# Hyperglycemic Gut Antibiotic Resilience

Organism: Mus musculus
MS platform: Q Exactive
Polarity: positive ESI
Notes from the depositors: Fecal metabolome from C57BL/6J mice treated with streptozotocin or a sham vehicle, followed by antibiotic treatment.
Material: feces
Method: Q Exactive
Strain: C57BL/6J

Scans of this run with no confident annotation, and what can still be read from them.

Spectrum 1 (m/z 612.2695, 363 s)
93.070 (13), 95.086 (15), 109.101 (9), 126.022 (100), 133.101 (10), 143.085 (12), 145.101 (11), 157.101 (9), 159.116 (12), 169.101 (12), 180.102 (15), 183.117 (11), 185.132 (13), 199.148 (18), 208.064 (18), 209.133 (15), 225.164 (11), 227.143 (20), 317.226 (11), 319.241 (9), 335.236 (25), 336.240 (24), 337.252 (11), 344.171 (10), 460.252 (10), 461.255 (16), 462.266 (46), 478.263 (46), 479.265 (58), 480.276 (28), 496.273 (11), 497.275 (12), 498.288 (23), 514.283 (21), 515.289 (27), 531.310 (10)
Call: Ion C26H47N2O10S2+, likely [M+NH4]+ of C26H43NO10S2; structure open. The selected precursor is its M+1 isotope peak. (p = 0.75)

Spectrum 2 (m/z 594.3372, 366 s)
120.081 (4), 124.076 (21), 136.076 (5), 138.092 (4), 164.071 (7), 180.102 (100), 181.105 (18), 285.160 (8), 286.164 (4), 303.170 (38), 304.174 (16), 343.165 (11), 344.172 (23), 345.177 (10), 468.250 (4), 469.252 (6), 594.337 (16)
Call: Tentative composition C33H45N4O6+. The selected precursor is its M+1 isotope peak. (p = 0.70)

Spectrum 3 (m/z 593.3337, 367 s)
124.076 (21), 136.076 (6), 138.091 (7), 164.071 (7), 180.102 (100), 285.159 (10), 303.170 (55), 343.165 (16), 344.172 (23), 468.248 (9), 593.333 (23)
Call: [M+H]+ of C33H44N4O6, probably Urobilinogen, CCC1=C(C)C(Cc2[nH]c(Cc3[nH]c(CC4NC(=O)C(C)=C4CC)c(C)c3CCC(=O)O)c(CCC(=O)O)c2C)NC1=O. Likely class: Tetrapyrroles and derivatives. (p = 0.71).
Candidates for C33H44N4O6 [M+H]+, with the chance of each: Urobilinogen, CCC1=C(C)C(Cc2[nH]c(Cc3[nH]c(CC4NC(=O)C(C)=C4CC)c(C)c3CCC(=O)O)c(CCC(=O)O)c2C)NC1=O: 71%; CCC1=C(C)C(Cc2[nH]c(Cc3[nH]c(CC4NC(=O)C(CC)=C4C)c(C)c3CCC(=O)O)c(CCC(=O)O)c2C)NC1=O: 6%; something else: 23%
Assigned peaks: m/z 124.076 C7H10NO+; m/z 136.076 C8H10NO+; m/z 138.091 C8H12NO+; m/z 164.071 C9H10NO2+; m/z 180.102 C10H14NO2+; m/z 285.159 C17H21N2O2+; m/z 303.170 C17H23N2O3+; m/z 343.165 C19H23N2O4+; m/z 344.172 C19H24N2O4+•; m/z 468.248 C26H34N3O5+; m/z 593.333 C33H45N4O6+ precursor

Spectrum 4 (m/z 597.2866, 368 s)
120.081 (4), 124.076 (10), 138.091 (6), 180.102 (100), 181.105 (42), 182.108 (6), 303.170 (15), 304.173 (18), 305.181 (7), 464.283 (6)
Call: Tentative composition C26H49N2O9S2+. This scan alone may not settle the call. (p = 0.70).
Candidates for C26H45NO9S2 [M+NH4]+, with the chance of each: Taurochenodeoxycholic acid 3-sulfate, CC(CCC(=O)NCCS(=O)(=O)O)C1CCC2C3C(O)CC4CC(OS(=O)(=O)O)CCC4(C)C3CCC12C: 12%; Taurochenodeoxycholic acid 7-sulfate, CC(CCC(=O)NCCS(=O)(=O)O)C1CCC2C3C(OS(=O)(=O)O)CC4CC(O)CCC4(C)C3CCC12C: 3%; something else: 85%
Assigned peaks: m/z 120.081 C8H10N+; m/z 124.076 C7H10NO+; m/z 138.091 C8H12NO+; m/z 180.102 C10H14NO2+; m/z 303.170 C17H23N2O3+; m/z 304.173 C18H26NOS+

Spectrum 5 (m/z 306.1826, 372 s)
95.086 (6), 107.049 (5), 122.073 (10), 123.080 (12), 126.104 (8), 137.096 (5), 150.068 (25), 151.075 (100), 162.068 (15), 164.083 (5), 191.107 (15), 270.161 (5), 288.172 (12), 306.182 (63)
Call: Mass differences fit H2O to 288.172. Candidate ion formulas, none certain: C16H24N3O3+ (score 0.55, explains 100%). If right, neutral C16H23N3O3, [M+H]+. Under C16H24N3O3+: main product ions: 288.172 C16H22N3O2+, 270.161 C16H20N3O+, 191.107 C12H15O2+, 151.075 C9H11O2+, 137.096 C9H13O+, 123.080 C8H11O+, 107.049 C7H7O+, 95.086 C7H11+.

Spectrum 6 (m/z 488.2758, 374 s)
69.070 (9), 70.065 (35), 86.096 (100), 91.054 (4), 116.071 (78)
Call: Tentative composition C26H38N3O6+. Likely class: Carboxylic acids and derivatives. (p = 0.88).
Assigned peaks: m/z 69.070 C5H9+; m/z 70.065 C4H8N+; m/z 86.096 C5H12N+; m/z 91.054 C7H7+; m/z 116.071 C5H10NO2+

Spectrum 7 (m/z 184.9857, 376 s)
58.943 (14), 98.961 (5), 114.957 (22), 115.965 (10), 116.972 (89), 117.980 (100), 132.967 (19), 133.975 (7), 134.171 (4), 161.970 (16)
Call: Likely inorganic or metal-containing ion. (p = 0.80)

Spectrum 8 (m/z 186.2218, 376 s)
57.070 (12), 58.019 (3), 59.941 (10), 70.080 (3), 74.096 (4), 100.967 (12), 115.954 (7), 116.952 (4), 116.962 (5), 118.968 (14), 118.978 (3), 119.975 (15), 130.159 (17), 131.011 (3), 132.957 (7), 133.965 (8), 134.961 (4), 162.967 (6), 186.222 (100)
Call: The ion is C12H28N+.

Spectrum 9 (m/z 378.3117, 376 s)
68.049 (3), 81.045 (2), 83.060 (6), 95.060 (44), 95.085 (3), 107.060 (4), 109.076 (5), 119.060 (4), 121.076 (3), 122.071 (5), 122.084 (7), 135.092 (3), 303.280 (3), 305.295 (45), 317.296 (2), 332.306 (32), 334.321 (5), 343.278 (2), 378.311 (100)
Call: The ion is C22H40N3O2+. Likely class: Carboxylic acids and derivatives. This scan alone may not settle the call. (p = 0.90).
Candidates for C22H39N3O2 [M+H]+, with the chance of each: CCCCCCC=CCCCCCCCCNC(Cc1cnc[nH]1)C(=O)O (in silico): 6%; CCCCCCCCCCCCCCCC1NC(C(=O)O)Cc2[nH]cnc21 (in silico): 5%; something else: 89%
Assigned peaks: m/z 68.049 C4H6N+; m/z 81.045 C4H5N2+; m/z 83.060 C4H7N2+; m/z 95.060 C5H7N2+; m/z 95.085 C7H11+; m/z 107.060 C6H7N2+; m/z 109.076 C6H9N2+; m/z 119.060 C7H7N2+; m/z 121.076 C7H9N2+; m/z 122.071 C6H8N3+; m/z 122.084 C7H10N2+•; m/z 135.092 C8H11N2+; m/z 303.280 C20H35N2+; m/z 305.295 C20H37N2+; m/z 317.296 C21H37N2+; m/z 332.306 C21H38N3+; m/z 334.321 C21H40N3+; m/z 378.311 C22H40N3O2+ precursor

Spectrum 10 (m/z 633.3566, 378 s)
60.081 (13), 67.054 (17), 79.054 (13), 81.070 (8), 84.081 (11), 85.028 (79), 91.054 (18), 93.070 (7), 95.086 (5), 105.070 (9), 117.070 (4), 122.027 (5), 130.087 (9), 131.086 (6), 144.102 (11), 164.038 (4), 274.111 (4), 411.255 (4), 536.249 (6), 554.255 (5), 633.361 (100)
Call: By mass alone: 144.102 C7H14NO2+, 131.086 C10H11+, 130.087 C6H12NO2+, 105.070 C8H9+, 95.086 C7H11+, 93.070 C7H9+, 91.054 C7H7+, 85.028 C4H5O2+, 84.081 C5H10N+, 81.070 C6H9+, 79.054 C6H7+, 67.054 C5H7+, 60.081 C3H10N+. Commonly read as 91.054 (benzyl or tropylium), 85.028 (the acylcarnitine marker), though other structures fit. Candidate ion formulas, none certain: C34H53N2O7S+ (score 0.15, explains 92%).

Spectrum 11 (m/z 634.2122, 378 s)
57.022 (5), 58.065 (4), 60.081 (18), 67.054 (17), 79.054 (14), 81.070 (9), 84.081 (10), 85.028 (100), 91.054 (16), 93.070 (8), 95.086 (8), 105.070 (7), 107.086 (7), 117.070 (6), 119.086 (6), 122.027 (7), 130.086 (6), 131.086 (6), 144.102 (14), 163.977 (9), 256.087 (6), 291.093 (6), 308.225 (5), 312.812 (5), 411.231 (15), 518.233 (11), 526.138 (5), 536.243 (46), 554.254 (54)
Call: Ion C26H45KNO10S2+, likely [M+K]+ of C26H45NO10S2; structure open. Another ion of the same compound would help confirm this. (p = 0.72).
Assigned peaks: m/z 58.065 C3H8N+; m/z 60.081 C3H10N+; m/z 67.054 C5H7+; m/z 79.054 C6H7+; m/z 81.070 C6H9+; m/z 84.081 C5H10N+; m/z 85.028 C4H5O2+; m/z 91.054 C7H7+; m/z 93.070 C7H9+; m/z 95.086 C7H11+; m/z 105.070 C8H9+; m/z 107.086 C8H11+; m/z 117.070 C9H9+; m/z 119.086 C9H11+; m/z 122.027 C3H8NO2S+; m/z 130.086 C6H12NO2+; m/z 131.086 C10H11+; m/z 144.102 C7H14NO2+; m/z 163.977 C2H7KNO3S+; m/z 308.225 C15H34NO3S+; m/z 411.231 C24H36KO3+; m/z 536.243 C26H43KNO6S+; m/z 554.254 C26H45KNO7S+

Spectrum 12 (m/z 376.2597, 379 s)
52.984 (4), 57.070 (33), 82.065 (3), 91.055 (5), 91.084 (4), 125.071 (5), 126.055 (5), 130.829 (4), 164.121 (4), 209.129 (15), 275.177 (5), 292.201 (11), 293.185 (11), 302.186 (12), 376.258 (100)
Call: [M+H]+ of C21H33N3O3, probably CC(C)(C)C(=O)Nc1cc(NC(=O)C(C)(C)C)cc(NC(=O)C(C)(C)C)c1. Likely class: Benzene and substituted derivatives. (p = 0.72).
Candidates for C21H33N3O3 [M+H]+, with the chance of each: CC(C)(C)C(=O)Nc1cc(NC(=O)C(C)(C)C)cc(NC(=O)C(C)(C)C)c1: 72%; something else: 28%
Assigned peaks: m/z 57.070 C4H9+; m/z 82.065 C5H8N+; m/z 91.055 C7H7+; m/z 125.071 C6H9N2O+; m/z 126.055 C6H8NO2+; m/z 209.129 C11H17N2O2+; m/z 292.201 C16H26N3O2+; m/z 293.185 C16H25N2O3+; m/z 302.186 C17H24N3O2+; m/z 376.258 C21H34N3O3+ precursor

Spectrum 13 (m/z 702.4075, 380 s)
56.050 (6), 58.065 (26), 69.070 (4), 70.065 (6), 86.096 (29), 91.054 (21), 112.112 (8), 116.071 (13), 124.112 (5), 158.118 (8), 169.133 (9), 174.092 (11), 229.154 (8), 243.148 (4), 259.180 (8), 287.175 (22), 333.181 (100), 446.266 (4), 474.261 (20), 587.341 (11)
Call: Ion C36H56N5O9+, likely [M+H]+ of C36H55N5O9; structure open. Likely class: Carboxylic acids and derivatives. (p = 0.76).
Assigned peaks: m/z 56.050 C3H6N+; m/z 58.065 C3H8N+; m/z 69.070 C5H9+; m/z 70.065 C4H8N+; m/z 86.096 C5H12N+; m/z 91.054 C7H7+; m/z 112.112 C7H14N+; m/z 116.071 C5H10NO2+; m/z 124.112 C8H14N+; m/z 158.118 C8H16NO2+; m/z 169.133 C9H17N2O+; m/z 174.092 C11H12NO+; m/z 229.154 C11H21N2O3+; m/z 243.148 C15H19N2O+; m/z 259.180 C16H23N2O+; m/z 287.175 C17H23N2O2+; m/z 333.181 C18H25N2O4+; m/z 446.266 C24H36N3O5+; m/z 474.261 C25H36N3O6+; m/z 587.341 C31H47N4O7+

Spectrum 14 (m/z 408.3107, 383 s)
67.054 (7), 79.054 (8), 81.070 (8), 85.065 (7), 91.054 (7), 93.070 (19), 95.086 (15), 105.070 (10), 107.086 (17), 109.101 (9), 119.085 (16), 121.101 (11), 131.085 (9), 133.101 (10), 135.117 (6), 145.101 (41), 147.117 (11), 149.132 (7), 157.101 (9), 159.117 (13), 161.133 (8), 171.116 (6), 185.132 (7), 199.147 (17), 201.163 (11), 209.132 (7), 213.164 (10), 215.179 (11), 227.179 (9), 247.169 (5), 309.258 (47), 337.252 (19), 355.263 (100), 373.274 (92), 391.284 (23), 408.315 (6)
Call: [M+NH4]+ of C24H38O4; a weak lead is 7alpha-hydroxy-3-oxo-5beta-cholan-24-oate, CC(CCC(=O)O)C1CCC2C3C(O)CC4CC(=O)CCC4(C)C3CCC12C or something close to it. Likely class: Steroids and steroid derivatives. (p = 0.65).
Candidates for C24H38O4 [M+NH4]+, with the chance of each: Apocholic acid, CC(CCC(=O)O)C1CCC2=C3CCC4CC(O)CCC4(C)C3CC(O)C21C: 30%; 7alpha-hydroxy-3-oxo-5beta-cholan-24-oate, CC(CCC(=O)O)C1CCC2C3C(O)CC4CC(=O)CCC4(C)C3CCC12C: 12%; something else: 58%
Assigned peaks: m/z 67.054 C5H7+; m/z 79.054 C6H7+; m/z 81.070 C6H9+; m/z 85.065 C5H9O+; m/z 91.054 C7H7+; m/z 93.070 C7H9+; m/z 95.086 C7H11+; m/z 105.070 C8H9+; m/z 107.086 C8H11+; m/z 109.101 C8H13+; m/z 119.085 C9H11+; m/z 121.101 C9H13+; m/z 131.085 C10H11+; m/z 133.101 C10H13+; m/z 135.117 C10H15+; m/z 145.101 C11H13+; m/z 147.117 C11H15+; m/z 149.132 C11H17+; m/z 157.101 C12H13+; m/z 159.117 C12H15+; m/z 161.133 C12H17+; m/z 171.116 C13H15+; m/z 185.132 C14H17+; m/z 199.147 C15H19+; m/z 201.163 C15H21+; m/z 209.132 C16H17+; m/z 213.164 C16H21+; m/z 215.179 C16H23+; m/z 247.169 C16H23O2+; m/z 309.258 C23H33+; m/z 337.252 C24H33O+; m/z 355.263 C24H35O2+; m/z 373.274 C24H37O3+; m/z 391.284 C24H39O4+; m/z 408.315 C24H42NO4+ precursor

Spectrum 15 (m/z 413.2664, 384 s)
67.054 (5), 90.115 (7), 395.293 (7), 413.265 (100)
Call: Tentative composition C24H38NaO4+.

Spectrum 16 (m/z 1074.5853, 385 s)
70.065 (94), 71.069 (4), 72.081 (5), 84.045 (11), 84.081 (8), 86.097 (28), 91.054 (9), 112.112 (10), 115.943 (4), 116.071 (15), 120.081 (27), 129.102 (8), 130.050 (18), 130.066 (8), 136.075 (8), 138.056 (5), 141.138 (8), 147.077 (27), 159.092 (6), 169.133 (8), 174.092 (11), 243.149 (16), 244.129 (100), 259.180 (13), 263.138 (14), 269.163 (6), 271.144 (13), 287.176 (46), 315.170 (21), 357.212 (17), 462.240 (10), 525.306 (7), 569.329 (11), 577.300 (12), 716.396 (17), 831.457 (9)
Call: Tentative composition C54H92NO16S2+. Another ion of the same compound would help confirm this. (p = 0.77).
Assigned peaks: m/z 70.065 C4H8N+; m/z 72.081 C4H10N+; m/z 84.045 C4H6NO+; m/z 84.081 C5H10N+; m/z 86.097 C5H12N+; m/z 91.054 C7H7+; m/z 112.112 C7H14N+; m/z 116.071 C5H10NO2+; m/z 120.081 C8H10N+; m/z 130.050 C5H8NO3+; m/z 130.066 C9H8N+; m/z 136.075 C8H10NO+; m/z 138.056 C7H8NO2+; m/z 174.092 C11H12NO+; m/z 244.129 C16H20S+•; m/z 357.212 C15H33O9+
